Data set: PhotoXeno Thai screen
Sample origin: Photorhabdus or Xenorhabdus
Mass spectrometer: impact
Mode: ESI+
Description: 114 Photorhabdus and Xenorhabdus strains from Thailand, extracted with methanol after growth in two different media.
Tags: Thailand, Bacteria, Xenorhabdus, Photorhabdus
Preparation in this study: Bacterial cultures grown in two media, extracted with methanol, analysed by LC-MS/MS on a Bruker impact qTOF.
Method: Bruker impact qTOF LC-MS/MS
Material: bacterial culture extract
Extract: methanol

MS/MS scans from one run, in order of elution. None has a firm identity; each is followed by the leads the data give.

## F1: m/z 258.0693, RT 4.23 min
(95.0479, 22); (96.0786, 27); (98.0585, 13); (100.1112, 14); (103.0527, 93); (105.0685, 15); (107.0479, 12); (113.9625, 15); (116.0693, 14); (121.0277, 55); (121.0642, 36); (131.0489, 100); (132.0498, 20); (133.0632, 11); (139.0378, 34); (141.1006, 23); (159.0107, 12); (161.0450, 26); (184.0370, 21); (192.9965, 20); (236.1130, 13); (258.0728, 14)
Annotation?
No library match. Candidate ion formulas, none certain: C9H12N3O6+ 0.48. By mass alone: 116.0693 C5H10NO2+.

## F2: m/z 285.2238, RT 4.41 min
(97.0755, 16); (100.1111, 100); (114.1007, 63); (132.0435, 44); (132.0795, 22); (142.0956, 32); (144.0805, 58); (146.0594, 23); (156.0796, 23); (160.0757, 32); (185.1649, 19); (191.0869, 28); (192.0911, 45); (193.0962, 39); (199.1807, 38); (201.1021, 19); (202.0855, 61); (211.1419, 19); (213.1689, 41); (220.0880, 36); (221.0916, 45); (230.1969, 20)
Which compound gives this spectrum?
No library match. No confident formula. By mass alone: 100.1111 C6H14N+.

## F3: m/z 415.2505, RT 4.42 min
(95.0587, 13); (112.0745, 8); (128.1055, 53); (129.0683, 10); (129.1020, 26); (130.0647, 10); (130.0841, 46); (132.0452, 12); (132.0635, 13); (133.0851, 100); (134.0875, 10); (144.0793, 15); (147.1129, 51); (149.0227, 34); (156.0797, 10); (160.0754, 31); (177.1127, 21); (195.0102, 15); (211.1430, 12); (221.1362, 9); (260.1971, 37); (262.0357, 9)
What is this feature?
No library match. No confident formula. By mass alone: 132.0635 C5H10NO3+.
